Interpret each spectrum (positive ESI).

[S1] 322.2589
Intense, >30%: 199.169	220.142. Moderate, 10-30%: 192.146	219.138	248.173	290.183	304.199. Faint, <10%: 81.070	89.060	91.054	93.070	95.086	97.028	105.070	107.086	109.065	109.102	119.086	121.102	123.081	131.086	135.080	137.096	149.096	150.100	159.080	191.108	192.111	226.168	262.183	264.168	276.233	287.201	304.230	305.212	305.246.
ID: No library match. Formula: undetermined. Low-mass fragments fit 119.086 C9H11+, 109.102 C8H13+, 107.086 C8H11+, 97.028 C5H5O2+, 95.086 C7H11+, 93.070 C7H9+, 91.054 C7H7+, 81.070 C6H9+. Elutes at 598 s.

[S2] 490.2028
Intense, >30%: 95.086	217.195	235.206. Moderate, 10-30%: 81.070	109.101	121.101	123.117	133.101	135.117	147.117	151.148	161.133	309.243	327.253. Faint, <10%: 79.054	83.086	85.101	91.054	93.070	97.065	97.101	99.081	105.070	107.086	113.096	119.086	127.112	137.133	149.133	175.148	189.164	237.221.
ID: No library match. Tentative formulas, best first: C20H32N3O11+ 0.38. Low-mass fragments fit 161.133 C12H17+, 151.148 C11H19+, 149.133 C11H17+, 147.117 C11H15+, 137.133 C10H17+, 135.117 C10H15+, 133.101 C10H13+, 127.112 C8H15O+, 123.117 C9H15+, 121.101 C9H13+, 119.086 C9H11+, 113.096 C7H13O+, 109.101 C8H13+, 107.086 C8H11+, 97.065 C6H9O+, 95.086 C7H11+, 93.070 C7H9+, 83.086 C6H11+, 81.070 C6H9+. Elutes at 606 s.

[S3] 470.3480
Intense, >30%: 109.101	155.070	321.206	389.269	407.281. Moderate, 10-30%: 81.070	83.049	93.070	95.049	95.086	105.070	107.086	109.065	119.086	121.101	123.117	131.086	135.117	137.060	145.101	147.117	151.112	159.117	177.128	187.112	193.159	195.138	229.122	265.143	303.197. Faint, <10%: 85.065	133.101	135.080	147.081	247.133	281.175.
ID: Best ion formula, uncertain: C26H48NO6+. (p = 0.75). Elutes at 607 s.
Assigned peaks: 81.070 C6H9+; 83.049 C5H7O+; 85.065 C5H9O+; 93.070 C7H9+; 95.049 C6H7O+; 95.086 C7H11+; 105.070 C8H9+; 107.086 C8H11+; 109.065 C7H9O+; 109.101 C8H13+; 119.086 C9H11+; 121.101 C9H13+; 123.117 C9H15+; 131.086 C10H11+; 133.101 C10H13+; 135.080 C9H11O+; 135.117 C10H15+; 137.060 C8H9O2+; 145.101 C11H13+; 147.081 C10H11O+; 147.117 C11H15+; 151.112 C10H15O+; 155.070 C8H11O3+; 159.117 C12H15+; 177.128 C12H17O+; 187.112 C13H15O+; 193.159 C13H21O+; 195.138 C12H19O2+; 229.122 C15H17O2+; 247.133 C15H19O3+; 281.175 C16H25O4+; 389.269 C24H37O4+; 407.281 C24H39O5+

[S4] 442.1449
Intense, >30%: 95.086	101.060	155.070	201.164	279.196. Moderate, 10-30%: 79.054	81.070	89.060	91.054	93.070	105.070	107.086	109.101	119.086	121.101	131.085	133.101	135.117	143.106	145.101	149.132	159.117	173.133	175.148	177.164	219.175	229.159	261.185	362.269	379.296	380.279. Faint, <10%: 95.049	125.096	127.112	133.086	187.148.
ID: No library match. Tentative formulas, best first: C14H30NNaO11P+ 0.08. Low-mass fragments fit 173.133 C13H17+, 159.117 C12H15+, 155.070 C8H11O3+, 149.132 C11H17+, 145.101 C11H13+, 143.106 C8H15O2+, 135.117 C10H15+, 133.101 C10H13+, 133.086 C6H13O3+, 131.085 C10H11+, 127.112 C8H15O+, 125.096 C8H13O+, 121.101 C9H13+, 119.086 C9H11+, 109.101 C8H13+, 107.086 C8H11+, 105.070 C8H9+, 101.060 C5H9O2+, 95.086 C7H11+, 95.049 C6H7O+, 93.070 C7H9+, 91.054 C7H7+, 89.060 C4H9O2+, 81.070 C6H9+, 79.054 C6H7+. Elutes at 611 s.

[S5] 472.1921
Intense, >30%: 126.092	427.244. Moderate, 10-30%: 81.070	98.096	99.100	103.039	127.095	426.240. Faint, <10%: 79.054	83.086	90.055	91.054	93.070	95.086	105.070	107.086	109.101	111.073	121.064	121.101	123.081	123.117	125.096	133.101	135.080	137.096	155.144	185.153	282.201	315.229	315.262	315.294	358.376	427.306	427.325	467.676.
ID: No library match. Formula: undetermined. Low-mass fragments fit 137.096 C9H13O+, 126.092 C7H12NO+, 125.096 C8H13O+, 123.117 C9H15+, 123.081 C8H11O+, 121.101 C9H13+, 109.101 C8H13+, 107.086 C8H11+, 103.039 C4H7O3+, 98.096 C6H12N+, 95.086 C7H11+, 93.070 C7H9+, 91.054 C7H7+, 90.055 C3H8NO2+, 81.070 C6H9+. Elutes at 624 s.

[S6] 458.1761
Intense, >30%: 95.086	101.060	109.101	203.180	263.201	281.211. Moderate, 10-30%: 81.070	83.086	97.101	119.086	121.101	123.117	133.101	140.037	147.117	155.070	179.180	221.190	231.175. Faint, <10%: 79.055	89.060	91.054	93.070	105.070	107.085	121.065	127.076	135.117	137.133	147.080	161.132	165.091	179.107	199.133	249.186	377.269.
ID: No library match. Tentative formulas, best first: C21H33NO6PS+ 0.10. Low-mass fragments fit 165.091 C10H13O2+, 161.132 C12H17+, 155.070 C8H11O3+, 147.117 C11H15+, 137.133 C10H17+, 135.117 C10H15+, 133.101 C10H13+, 123.117 C9H15+, 121.101 C9H13+, 121.065 C8H9O+, 119.086 C9H11+, 109.101 C8H13+, 107.085 C8H11+, 105.070 C8H9+, 101.060 C5H9O2+, 97.101 C7H13+, 95.086 C7H11+, 93.070 C7H9+, 91.054 C7H7+, 89.060 C4H9O2+, 83.086 C6H11+, 81.070 C6H9+, 79.055 C6H7+. Elutes at 629 s.

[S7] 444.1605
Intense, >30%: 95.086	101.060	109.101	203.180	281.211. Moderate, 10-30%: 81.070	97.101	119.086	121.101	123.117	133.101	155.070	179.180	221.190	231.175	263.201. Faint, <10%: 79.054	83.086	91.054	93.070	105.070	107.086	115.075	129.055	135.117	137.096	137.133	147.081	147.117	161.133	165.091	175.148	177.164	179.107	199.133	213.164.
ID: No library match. Tentative formulas, best first: C20H31NO6PS+ 0.08. Low-mass fragments fit 161.133 C12H17+, 155.070 C8H11O3+, 147.117 C11H15+, 133.101 C10H13+, 123.117 C9H15+, 121.101 C9H13+, 119.086 C9H11+, 109.101 C8H13+, 107.086 C8H11+, 105.070 C8H9+, 101.060 C5H9O2+, 97.101 C7H13+, 95.086 C7H11+, 93.070 C7H9+, 91.054 C7H7+, 83.086 C6H11+, 81.070 C6H9+. Elutes at 629 s.

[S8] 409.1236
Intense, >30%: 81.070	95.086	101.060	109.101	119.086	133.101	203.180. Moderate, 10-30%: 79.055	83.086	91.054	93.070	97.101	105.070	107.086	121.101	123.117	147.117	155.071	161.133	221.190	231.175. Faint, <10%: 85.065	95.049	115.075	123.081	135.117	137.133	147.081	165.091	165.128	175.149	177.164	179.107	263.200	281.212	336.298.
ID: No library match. Tentative formulas, best first: C21H26ClO4S+ 0.20. Low-mass fragments fit 161.133 C12H17+, 155.071 C8H11O3+, 147.117 C11H15+, 137.133 C10H17+, 135.117 C10H15+, 133.101 C10H13+, 123.117 C9H15+, 123.081 C8H11O+, 121.101 C9H13+, 119.086 C9H11+, 115.075 C6H11O2+, 109.101 C8H13+, 107.086 C8H11+, 105.070 C8H9+, 101.060 C5H9O2+, 97.101 C7H13+, 95.086 C7H11+, 95.049 C6H7O+, 93.070 C7H9+, 91.054 C7H7+, 83.086 C6H11+, 81.070 C6H9+, 79.055 C6H7+. Possible markers: 91.054 (benzyl or tropylium). Elutes at 630 s.

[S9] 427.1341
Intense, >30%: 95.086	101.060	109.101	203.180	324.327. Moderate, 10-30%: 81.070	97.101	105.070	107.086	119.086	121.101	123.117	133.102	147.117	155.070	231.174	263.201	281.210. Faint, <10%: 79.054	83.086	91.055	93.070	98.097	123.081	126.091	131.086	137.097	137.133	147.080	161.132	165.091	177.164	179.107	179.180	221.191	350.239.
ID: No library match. Formula: undetermined. Low-mass fragments fit 161.132 C12H17+, 155.070 C8H11O3+, 147.117 C11H15+, 137.133 C10H17+, 133.102 C10H13+, 131.086 C10H11+, 126.091 C7H12NO+, 123.117 C9H15+, 121.101 C9H13+, 119.086 C9H11+, 109.101 C8H13+, 107.086 C8H11+, 105.070 C8H9+, 101.060 C5H9O2+, 98.097 C6H12N+, 97.101 C7H13+, 95.086 C7H11+, 93.070 C7H9+, 91.055 C7H7+, 83.086 C6H11+, 81.070 C6H9+, 79.054 C6H7+. Elutes at 630 s.

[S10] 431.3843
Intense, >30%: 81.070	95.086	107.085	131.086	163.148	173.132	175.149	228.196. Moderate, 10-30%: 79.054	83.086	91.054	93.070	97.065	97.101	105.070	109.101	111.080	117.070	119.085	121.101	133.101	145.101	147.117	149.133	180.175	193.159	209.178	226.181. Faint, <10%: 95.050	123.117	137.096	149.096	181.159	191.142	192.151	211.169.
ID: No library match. Tentative formulas, best first: C24H51N2O4+ 0.73. Under C24H51N2O4+: main product ions: 228.196 C13H26NO2+, 226.181 C13H24NO2+, 211.169 C13H23O2+, 193.159 C13H21O+, 181.159 C12H21O+, 180.175 C12H22N+, 175.149 C13H19+, 173.132 C13H17+, 163.148 C12H19+, 149.133 C11H17+, 149.096 C10H13O+, 147.117 C11H15+, 145.101 C11H13+, 137.096 C9H13O+, 133.101 C10H13+, 131.086 C10H11+, 123.117 C9H15+, 121.101 C9H13+, 119.085 C9H11+, 117.070 C9H9+, 111.080 C7H11O+, 109.101 C8H13+, 107.085 C8H11+, 105.070 C8H9+, 97.101 C7H13+, 97.065 C6H9O+, 95.086 C7H11+, 95.050 C6H7O+, 93.070 C7H9+, 91.054 C7H7+, 83.086 C6H11+, 81.070 C6H9+, 79.054 C6H7+. Elutes at 672 s.

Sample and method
Source given for the study: Ocean Environmental Samples
Instrument: Q Exactive
Run details: method: Q Exactive LC-MS
Project: 220420 PlumesBlooms EnvMetabOrbi
Tags: Ocean
Repository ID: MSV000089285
